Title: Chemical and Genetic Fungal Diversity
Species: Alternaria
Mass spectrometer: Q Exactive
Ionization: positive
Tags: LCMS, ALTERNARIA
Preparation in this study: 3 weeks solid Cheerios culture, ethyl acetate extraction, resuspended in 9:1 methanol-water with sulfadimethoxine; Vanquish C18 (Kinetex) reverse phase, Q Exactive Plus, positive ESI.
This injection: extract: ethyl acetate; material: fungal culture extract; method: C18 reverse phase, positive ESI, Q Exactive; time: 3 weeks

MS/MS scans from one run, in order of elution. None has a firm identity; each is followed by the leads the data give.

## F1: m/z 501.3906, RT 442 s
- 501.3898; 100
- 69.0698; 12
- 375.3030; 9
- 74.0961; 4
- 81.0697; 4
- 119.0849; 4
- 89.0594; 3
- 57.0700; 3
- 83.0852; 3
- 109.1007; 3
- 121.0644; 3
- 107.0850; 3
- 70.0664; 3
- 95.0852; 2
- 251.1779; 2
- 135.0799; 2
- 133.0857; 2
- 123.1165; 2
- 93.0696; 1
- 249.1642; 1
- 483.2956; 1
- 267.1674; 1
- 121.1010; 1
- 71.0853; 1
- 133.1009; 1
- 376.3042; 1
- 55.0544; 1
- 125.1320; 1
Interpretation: By mass alone: 135.0799 C9H11O+, 133.1009 C10H13+, 133.0857 C6H13O3+, 125.1320 C9H17+, 123.1165 C9H15+, 121.1010 C9H13+, 121.0644 C8H9O+, 119.0849 C9H11+, 109.1007 C8H13+, 107.0850 C8H11+, 95.0852 C7H11+, 93.0696 C7H9+, 89.0594 C4H9O2+, 83.0852 C6H11+, 81.0697 C6H9+, 74.0961 C4H12N+, 71.0853 C5H11+, 69.0698 C5H9+, 57.0700 C4H9+, 55.0544 C4H7+. Often a marker: 133.0857 (polyethylene glycol unit), 89.0594 (polyethylene glycol unit); isomers are possible. Formula: undetermined. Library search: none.

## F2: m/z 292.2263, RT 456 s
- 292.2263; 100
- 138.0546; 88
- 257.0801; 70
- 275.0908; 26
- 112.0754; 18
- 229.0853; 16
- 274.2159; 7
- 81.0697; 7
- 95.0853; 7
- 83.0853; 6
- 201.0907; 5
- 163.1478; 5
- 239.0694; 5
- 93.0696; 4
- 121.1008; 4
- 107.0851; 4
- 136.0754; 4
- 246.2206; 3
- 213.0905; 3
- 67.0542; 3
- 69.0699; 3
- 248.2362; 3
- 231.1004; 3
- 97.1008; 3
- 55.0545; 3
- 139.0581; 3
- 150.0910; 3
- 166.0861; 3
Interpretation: Ion formula C18H30NO2+; adduct and structure open.

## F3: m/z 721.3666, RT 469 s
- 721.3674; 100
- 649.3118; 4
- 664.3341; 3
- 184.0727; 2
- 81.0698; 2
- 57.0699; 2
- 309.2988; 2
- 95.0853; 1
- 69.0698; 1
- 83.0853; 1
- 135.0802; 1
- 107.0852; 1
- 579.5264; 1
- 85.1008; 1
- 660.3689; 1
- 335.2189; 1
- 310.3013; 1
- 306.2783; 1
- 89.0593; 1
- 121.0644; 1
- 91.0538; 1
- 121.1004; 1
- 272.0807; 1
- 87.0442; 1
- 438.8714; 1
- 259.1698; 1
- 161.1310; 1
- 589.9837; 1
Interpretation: By mass alone: 135.0802 C9H11O+, 121.1004 C9H13+, 121.0644 C8H9O+, 107.0852 C8H11+, 95.0853 C7H11+, 91.0538 C7H7+, 89.0593 C4H9O2+, 87.0442 C4H7O2+, 85.1008 C6H13+, 83.0853 C6H11+, 81.0698 C6H9+, 69.0698 C5H9+, 57.0699 C4H9+. Often a marker: 91.0538 (benzyl or tropylium), 89.0593 (polyethylene glycol unit); isomers are possible. Formula: undetermined. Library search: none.

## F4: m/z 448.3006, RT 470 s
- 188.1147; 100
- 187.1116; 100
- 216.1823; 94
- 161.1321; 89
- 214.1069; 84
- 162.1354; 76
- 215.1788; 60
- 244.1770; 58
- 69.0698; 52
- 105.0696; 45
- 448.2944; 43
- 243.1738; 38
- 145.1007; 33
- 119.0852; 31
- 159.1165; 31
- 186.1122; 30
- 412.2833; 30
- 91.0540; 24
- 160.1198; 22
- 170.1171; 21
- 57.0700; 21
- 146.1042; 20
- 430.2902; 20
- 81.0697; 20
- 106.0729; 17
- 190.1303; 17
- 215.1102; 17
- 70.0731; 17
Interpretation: Mass differences fit H2O to 430.2902. By mass alone: 170.1171 C9H16NO2+, 161.1321 C12H17+, 159.1165 C12H15+, 145.1007 C11H13+, 119.0852 C9H11+, 105.0696 C8H9+, 91.0540 C7H7+, 81.0697 C6H9+, 69.0698 C5H9+, 57.0700 C4H9+. Often a marker: 91.0540 (benzyl or tropylium); isomers are possible. Formula candidates: C21H42N3O7+, score 0.26. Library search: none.

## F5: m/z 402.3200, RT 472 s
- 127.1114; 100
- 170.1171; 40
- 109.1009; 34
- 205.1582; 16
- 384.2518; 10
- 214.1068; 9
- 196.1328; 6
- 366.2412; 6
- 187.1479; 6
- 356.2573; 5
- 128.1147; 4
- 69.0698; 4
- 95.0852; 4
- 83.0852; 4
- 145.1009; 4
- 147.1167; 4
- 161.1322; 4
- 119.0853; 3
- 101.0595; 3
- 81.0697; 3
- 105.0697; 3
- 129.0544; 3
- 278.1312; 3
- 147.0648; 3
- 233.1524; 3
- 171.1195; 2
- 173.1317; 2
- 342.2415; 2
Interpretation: Best ion formula, uncertain: C22H44NO5+.
Annotated peaks: 69.0698 C5H9+ | 109.1009 C8H13+ | 127.1114 C8H15O+ | 170.1171 C9H16NO2+ | 187.1479 C14H19+ | 196.1328 C11H18NO2+ | 205.1582 C14H21O+ (C8H23NO4 lost) | 214.1068 C10H16NO4+ (C12H28O lost)

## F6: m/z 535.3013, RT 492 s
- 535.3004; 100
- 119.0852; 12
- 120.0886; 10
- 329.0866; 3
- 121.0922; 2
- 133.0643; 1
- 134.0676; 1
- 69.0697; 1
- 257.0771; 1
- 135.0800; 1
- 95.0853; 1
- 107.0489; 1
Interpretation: Best ion formula, uncertain: C31H44NaO6+. Another ion of the same compound would help confirm this.

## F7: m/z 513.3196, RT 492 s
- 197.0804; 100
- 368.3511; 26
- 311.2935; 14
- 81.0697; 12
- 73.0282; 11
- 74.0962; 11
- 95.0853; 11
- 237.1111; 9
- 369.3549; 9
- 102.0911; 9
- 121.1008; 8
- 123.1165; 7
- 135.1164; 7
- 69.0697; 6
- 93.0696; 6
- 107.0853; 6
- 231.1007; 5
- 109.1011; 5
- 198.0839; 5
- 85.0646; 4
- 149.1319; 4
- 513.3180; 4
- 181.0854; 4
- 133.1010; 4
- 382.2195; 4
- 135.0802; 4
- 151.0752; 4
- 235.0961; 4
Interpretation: By mass alone: 135.1164 C10H15+, 123.1165 C9H15+, 121.1008 C9H13+, 109.1011 C8H13+, 107.0853 C8H11+, 102.0911 C5H12NO+, 95.0853 C7H11+, 93.0696 C7H9+, 81.0697 C6H9+, 74.0962 C4H12N+, 73.0282 C3H5O2+, 69.0697 C5H9+. Formula: undetermined. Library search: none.

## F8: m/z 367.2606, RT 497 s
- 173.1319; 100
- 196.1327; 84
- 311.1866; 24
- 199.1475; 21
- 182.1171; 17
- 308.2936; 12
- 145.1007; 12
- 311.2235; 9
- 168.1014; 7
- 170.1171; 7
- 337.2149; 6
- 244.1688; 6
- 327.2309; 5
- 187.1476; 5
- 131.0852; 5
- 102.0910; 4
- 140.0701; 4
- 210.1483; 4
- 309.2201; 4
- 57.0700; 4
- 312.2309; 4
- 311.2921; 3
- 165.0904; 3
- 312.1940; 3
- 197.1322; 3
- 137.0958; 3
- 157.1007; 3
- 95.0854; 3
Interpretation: Best ion formula, uncertain: C25H35O2+. Much of the strong signal is not assigned to this ion.

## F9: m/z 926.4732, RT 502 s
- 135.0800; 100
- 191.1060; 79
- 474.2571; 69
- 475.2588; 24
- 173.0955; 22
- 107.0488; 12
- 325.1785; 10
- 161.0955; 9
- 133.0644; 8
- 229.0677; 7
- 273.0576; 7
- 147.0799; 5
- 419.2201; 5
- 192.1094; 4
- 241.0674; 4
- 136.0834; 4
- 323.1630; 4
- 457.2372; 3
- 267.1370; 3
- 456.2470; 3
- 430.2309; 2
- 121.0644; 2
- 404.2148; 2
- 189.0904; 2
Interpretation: By mass alone: 135.0800 C9H11O+, 107.0488 C7H7O+. Formula: undetermined. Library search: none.

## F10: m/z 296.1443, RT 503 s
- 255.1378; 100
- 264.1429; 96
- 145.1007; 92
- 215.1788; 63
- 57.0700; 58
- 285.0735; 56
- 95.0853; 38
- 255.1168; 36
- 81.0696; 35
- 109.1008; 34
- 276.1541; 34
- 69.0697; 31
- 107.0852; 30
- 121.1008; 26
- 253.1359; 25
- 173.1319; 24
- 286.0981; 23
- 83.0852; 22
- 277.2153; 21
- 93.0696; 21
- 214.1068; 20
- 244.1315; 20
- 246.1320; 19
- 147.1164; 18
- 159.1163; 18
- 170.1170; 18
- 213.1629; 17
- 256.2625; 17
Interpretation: By mass alone: 170.1170 C9H16NO2+, 159.1163 C12H15+, 145.1007 C11H13+, 109.1008 C8H13+, 107.0852 C8H11+, 95.0853 C7H11+, 93.0696 C7H9+, 83.0852 C6H11+, 81.0696 C6H9+, 69.0697 C5H9+, 57.0700 C4H9+. Formula: undetermined. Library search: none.

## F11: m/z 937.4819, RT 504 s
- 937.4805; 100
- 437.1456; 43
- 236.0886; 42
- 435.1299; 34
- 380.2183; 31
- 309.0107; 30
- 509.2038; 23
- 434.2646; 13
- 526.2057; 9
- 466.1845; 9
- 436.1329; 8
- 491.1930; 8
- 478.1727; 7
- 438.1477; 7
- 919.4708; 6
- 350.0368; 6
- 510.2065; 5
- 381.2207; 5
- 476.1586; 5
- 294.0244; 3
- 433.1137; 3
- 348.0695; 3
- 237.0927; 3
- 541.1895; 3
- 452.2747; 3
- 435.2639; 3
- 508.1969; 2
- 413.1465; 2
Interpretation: Mass differences fit H2O to 919.4708. Formula: undetermined. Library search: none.

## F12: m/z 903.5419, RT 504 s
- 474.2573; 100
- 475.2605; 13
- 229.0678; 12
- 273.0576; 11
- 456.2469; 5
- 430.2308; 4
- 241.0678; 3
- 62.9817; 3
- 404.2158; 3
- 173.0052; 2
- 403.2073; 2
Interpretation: Best ion formula, uncertain: C48H80NaO14+.
Annotated peaks: 229.0678 C8H14NaO6+ | 273.0576 C9H14NaO8+ | 474.2573 C25H39NaO7+•

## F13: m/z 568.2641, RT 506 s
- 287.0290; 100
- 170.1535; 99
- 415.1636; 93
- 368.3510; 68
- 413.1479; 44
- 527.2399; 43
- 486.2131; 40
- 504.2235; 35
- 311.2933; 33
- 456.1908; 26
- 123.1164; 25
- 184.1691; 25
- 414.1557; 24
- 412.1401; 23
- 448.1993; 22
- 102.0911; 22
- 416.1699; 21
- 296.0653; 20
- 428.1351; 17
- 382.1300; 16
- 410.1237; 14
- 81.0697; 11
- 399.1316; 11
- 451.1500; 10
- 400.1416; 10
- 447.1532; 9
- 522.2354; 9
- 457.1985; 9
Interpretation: By mass alone: 170.1535 C10H20NO+, 123.1164 C9H15+, 102.0911 C5H12NO+, 81.0697 C6H9+. Formula: undetermined. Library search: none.

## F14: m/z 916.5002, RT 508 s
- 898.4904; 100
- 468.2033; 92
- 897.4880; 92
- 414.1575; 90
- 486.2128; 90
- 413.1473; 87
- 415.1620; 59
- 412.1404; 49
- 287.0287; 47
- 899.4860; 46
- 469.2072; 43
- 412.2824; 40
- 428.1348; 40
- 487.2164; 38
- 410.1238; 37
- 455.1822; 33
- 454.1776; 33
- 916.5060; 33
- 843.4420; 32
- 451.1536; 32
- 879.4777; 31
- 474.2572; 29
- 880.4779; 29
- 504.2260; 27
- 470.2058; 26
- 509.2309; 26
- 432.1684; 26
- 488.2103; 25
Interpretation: Mass differences fit H2O to 898.4904, 2 H2O to 880.4779. Formula: undetermined. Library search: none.

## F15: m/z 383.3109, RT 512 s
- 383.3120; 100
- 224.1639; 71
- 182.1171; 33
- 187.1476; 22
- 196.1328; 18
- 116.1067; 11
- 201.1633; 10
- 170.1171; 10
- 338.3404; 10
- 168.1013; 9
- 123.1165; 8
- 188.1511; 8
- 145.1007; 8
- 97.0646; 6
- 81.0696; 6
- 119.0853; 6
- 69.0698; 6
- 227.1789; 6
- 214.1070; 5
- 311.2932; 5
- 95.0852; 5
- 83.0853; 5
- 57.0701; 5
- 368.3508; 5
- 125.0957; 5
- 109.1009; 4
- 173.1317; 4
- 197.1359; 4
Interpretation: By mass alone: 173.1317 C13H17+, 170.1171 C9H16NO2+, 145.1007 C11H13+, 125.0957 C8H13O+, 123.1165 C9H15+, 119.0853 C9H11+, 116.1067 C6H14NO+, 109.1009 C8H13+, 97.0646 C6H9O+, 95.0852 C7H11+, 83.0853 C6H11+, 81.0696 C6H9+, 69.0698 C5H9+, 57.0701 C4H9+. Formula: undetermined. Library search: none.
